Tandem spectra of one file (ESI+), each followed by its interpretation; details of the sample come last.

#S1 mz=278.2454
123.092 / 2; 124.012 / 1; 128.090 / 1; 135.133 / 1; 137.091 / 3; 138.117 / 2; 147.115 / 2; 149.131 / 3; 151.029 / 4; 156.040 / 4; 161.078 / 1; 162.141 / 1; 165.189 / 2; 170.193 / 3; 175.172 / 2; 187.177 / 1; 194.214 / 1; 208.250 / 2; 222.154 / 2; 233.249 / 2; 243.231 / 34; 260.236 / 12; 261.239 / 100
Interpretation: Best ion formula, uncertain: C16H33NNaO+. This ion alone may not settle the call. Much of the strong signal is not assigned to this ion. Retention time: 23.3 min.

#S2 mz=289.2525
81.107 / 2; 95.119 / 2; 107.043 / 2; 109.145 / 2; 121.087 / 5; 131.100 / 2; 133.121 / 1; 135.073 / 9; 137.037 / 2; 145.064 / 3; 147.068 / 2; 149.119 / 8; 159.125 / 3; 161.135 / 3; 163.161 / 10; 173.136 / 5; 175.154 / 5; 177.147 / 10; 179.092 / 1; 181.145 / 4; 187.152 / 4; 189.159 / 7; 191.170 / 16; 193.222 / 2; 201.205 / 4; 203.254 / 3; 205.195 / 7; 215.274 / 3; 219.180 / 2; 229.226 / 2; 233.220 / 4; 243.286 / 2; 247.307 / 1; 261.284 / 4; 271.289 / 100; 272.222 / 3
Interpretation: Composition C20H33O+; not identified further. This scan alone may not settle the call. Much of the strong signal is not assigned to this ion. Retention time: 23.0 min.

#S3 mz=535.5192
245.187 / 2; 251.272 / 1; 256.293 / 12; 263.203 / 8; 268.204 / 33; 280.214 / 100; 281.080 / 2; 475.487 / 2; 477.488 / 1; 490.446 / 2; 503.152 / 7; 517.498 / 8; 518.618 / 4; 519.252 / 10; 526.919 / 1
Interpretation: Best ion formula, uncertain: C34H67N2O2+. This ion alone may not settle the call. Retention time: 23.2 min.

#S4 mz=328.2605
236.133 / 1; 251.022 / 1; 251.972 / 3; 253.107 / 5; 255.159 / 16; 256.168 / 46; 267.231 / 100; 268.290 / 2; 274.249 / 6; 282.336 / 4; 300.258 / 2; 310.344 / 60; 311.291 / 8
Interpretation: Composition C20H35NNaO+; not identified further. This ion alone may not settle the call. Much of the strong signal is not assigned to this ion. Retention time: 23.0 min.

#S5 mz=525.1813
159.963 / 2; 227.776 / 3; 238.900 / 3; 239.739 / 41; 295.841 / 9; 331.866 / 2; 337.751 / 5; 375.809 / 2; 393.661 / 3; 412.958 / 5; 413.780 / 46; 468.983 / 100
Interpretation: Best ion formula, uncertain: C25H35O8P2+. This scan alone may not settle the call. Retention time: 23.1 min.

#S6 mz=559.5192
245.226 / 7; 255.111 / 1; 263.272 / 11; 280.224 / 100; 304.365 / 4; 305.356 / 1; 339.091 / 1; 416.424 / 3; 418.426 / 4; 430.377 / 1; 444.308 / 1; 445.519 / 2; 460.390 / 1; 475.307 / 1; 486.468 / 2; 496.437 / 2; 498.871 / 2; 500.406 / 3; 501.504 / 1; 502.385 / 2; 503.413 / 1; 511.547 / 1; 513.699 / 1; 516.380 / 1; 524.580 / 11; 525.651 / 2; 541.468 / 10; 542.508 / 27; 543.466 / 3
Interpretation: Composition C36H67N2O2+; not identified further. This scan alone may not settle the call. Much of the strong signal is not assigned to this ion. Retention time: 23.3 min.

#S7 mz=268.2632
93.070 / 2 C7H9+; 95.085 / 12 C7H11+; 97.065 / 5 C6H9O+; 97.101 / 20 C7H13+; 100.076 / 10 C5H10NO+; 107.086 / 5 C8H11+; 109.101 / 9 C8H13+; 111.080 / 8 C7H11O+; 111.117 / 13 C8H15+; 114.091 / 15 C6H12NO+; 121.101 / 11 C9H13+; 123.117 / 8 C9H15+; 125.096 / 8 C8H13O+; 125.133 / 3 C9H17+; 128.107 / 12 C7H14NO+; 135.117 / 18 C10H15+; 137.133 / 5 C10H17+; 139.112 / 8 C9H15O+; 142.123 / 8 C8H16NO+; 149.133 / 17; 151.148 / 4 C11H19+; 153.128 / 5 C10H17O+; 156.139 / 6 C9H18NO+; 163.148 / 11; 167.143 / 3 C11H19O+; 170.154 / 5 C10H20NO+ (loss of C7H14); 177.164 / 7; 181.159 / 3 C12H21O+ (loss of C5H13N); 184.170 / 4 C11H22NO+ (loss of C6H12); 191.179 / 3 C14H23+ (loss of C3H11NO); 195.175 / 3 C13H23O+ (loss of C4H11N); 198.186 / 4 C12H24NO+ (loss of C5H10); 212.201 / 4 C13H26NO+ (loss of C4H8); 233.227 / 46 C17H29+ (loss of H2O + NH3); 251.237 / 35 C17H31O+ (loss of NH3); 268.264 / 100 C17H34NO+ precursor
Interpretation: Likely the lipid FA 17:1 amide (C17H33NO, [M+H]+). (p = 0.81). Retention time: 22.8 min.

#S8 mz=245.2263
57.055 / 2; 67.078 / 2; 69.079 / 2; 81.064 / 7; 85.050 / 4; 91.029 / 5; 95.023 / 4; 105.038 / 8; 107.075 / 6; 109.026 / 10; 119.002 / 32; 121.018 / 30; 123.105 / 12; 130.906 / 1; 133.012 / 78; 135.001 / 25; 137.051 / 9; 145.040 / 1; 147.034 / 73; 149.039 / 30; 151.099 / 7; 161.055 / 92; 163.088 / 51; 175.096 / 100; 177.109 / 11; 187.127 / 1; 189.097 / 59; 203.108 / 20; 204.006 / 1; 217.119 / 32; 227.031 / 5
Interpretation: Composition C18H29+; not identified further. This scan alone may not settle the call. Much of the strong signal is not assigned to this ion. Retention time: 23.3 min.

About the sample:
Organism or sample type: Homo sapiens
Mass spectrometer: LTQ Orbitrap Velos
Study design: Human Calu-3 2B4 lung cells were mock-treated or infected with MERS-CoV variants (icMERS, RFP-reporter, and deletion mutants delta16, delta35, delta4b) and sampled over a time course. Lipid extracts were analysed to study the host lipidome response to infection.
Material: Calu-3 2B4 cells
Treatment: icMERS-CoV infection
Time: 12 hours
Method: lipidomics, positive mode
Title: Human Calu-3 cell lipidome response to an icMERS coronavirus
